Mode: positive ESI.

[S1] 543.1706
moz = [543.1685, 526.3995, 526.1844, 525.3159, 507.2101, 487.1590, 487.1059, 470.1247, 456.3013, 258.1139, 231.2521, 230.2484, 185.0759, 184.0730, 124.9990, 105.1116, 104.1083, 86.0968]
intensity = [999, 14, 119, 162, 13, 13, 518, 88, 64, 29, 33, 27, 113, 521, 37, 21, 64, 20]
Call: Mass differences fit C4H8 to 487.1059. By mass alone: 104.1083 C5H14NO+. Retention 1.0 min.

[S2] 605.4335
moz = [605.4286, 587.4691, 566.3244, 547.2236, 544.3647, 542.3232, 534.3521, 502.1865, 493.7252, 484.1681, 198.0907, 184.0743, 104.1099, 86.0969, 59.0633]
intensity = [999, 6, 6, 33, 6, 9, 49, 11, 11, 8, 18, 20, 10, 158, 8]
ion = ["C31H62N2O7P+ precursor", "", "", "", "", "", "C27H53NO7P+ loss of C4H9N", "", "", "", "C13H12NO+", "", "", "C5H12N+", ""]
Call: Ion formula probably C31H62N2O7P+. Retention 1.3 min.

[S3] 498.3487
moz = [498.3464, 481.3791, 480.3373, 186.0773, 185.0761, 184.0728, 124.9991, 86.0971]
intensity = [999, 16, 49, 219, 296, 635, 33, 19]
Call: Ion formula probably C24H51NO7P+. The selected precursor is its M+2 isotope peak. Retention 1.5 min.

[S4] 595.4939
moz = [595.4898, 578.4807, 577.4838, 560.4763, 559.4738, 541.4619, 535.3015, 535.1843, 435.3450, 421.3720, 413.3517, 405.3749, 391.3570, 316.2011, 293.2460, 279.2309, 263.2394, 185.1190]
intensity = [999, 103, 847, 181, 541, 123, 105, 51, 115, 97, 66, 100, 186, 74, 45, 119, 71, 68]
ion = ["C36H67O6+ precursor", "", "C36H65O5+ loss of H2O", "", "C36H63O4+ loss of 2 H2O", "C36H61O3+ loss of 3 H2O", "", "", "C27H47O4+ loss of C9H20O2", "", "", "C27H49O2+ loss of C9H18O4", "C26H47O2+", "", "C19H33O2+", "C18H31O2+", "", ""]
Call: Likely formula C36H66O6 ([M+H]+, ion C36H67O6+). Retention 2.2 min.

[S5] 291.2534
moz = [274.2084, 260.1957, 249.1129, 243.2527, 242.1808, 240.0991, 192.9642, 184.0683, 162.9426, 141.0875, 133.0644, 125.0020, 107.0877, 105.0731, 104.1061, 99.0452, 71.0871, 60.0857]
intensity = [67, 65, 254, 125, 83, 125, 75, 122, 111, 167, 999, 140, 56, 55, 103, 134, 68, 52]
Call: Ion formula probably C16H35O4+. The call may need more than this one scan. Retention 1.3 min.

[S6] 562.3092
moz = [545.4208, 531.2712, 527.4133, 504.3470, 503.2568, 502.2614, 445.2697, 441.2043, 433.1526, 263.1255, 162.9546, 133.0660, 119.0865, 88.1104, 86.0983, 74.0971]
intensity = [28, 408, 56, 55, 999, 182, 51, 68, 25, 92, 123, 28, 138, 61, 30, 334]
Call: By mass alone: 119.0865 C9H11+, 74.0971 C4H12N+. Retention 2.1 min.

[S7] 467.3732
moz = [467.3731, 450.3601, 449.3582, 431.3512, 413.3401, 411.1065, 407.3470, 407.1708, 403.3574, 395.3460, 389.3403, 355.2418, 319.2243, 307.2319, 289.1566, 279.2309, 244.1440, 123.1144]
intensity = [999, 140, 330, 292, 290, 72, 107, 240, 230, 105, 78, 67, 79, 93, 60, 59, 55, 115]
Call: Composition C28H51O5+; not identified further. Retention 1.2 min.

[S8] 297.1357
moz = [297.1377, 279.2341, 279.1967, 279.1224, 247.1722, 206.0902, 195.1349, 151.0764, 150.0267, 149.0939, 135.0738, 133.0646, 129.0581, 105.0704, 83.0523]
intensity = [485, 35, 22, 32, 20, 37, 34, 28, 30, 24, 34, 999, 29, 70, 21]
ion = ["", "", "", "", "", "", "", "", "", "", "", "C9H9O+ loss of C6H12O5", "", "C8H9+ loss of C7H12O6", ""]
Call: Ion formula probably C15H21O6+. This scan alone may not settle the call. Retention 0.6 min.

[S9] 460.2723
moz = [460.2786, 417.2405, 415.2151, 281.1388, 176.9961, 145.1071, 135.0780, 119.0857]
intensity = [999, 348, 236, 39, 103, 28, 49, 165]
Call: Mass differences fit C2H7N to 415.2151. By mass alone: 119.0857 C9H11+. Retention 2.0 min.

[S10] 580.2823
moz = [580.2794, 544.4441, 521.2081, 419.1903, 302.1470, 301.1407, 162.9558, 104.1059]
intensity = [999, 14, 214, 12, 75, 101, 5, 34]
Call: Mass differences fit C3H9N to 521.2081. By mass alone: 104.1059 C5H14NO+. Possible markers: 104.1059 (choline). Retention 1.1 min.

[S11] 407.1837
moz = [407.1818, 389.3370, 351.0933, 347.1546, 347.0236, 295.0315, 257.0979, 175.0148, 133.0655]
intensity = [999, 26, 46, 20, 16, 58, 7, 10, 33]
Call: Composition C23H28NaO5+; not identified further. This ion alone may not settle the call. Retention 1.0 min.

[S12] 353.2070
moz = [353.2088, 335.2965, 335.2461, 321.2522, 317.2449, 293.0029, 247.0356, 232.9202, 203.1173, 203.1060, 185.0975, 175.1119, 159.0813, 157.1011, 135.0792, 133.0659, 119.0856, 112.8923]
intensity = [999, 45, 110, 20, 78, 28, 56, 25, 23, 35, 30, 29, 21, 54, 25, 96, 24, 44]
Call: By mass alone: 157.1011 C12H13+, 119.0856 C9H11+. Retention 0.8 min.

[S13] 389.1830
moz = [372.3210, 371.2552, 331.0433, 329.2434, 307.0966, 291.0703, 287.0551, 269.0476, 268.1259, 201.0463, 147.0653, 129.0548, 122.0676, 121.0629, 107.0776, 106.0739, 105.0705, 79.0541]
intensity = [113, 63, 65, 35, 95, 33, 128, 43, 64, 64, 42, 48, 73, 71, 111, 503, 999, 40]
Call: By mass alone: 105.0705 C8H9+. Formula candidates: C19H25N4O5+, score 0.10. Retention 0.6 min.

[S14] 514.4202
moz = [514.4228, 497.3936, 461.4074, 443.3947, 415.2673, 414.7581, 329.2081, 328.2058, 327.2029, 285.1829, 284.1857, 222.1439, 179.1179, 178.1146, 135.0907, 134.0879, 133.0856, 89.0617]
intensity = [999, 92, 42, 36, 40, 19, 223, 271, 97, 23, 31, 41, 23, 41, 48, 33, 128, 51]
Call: Ion formula probably C26H58NO8+. The selected precursor is its M+2 isotope peak. Retention 1.6 min.

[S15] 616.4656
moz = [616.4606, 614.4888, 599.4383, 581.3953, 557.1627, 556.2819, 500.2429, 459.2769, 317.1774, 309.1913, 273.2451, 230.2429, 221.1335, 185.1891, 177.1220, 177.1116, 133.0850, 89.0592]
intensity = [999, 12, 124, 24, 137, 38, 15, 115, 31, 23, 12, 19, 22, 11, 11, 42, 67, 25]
ion = ["C30H66NO11+ precursor", "", "C30H63O11+ loss of NH3", "", "", "", "", "C20H43O11+ loss of C10H23N", "", "C14H29O7+", "", "", "C17H17+", "C12H25O+", "", "C8H17O4+", "C6H13O3+", "C4H9O2+"]
Call: Likely formula C30H62O11 ([M+NH4]+, ion C30H66NO11+). Class: Organooxygen compounds. Retention 1.1 min.
Chance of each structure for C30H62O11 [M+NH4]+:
  CCCCCCCCCCOCCOCCOCCOCCOCCOCCOCCOCCOCCOCCO, p=0.45
  CCCCCCC(CCC)OCCOCCOCCOCCOCCOCCOCCOCCOCCOCCO, p=0.05
  not listed, p=0.50

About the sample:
Sample: run type: pooled QC
Data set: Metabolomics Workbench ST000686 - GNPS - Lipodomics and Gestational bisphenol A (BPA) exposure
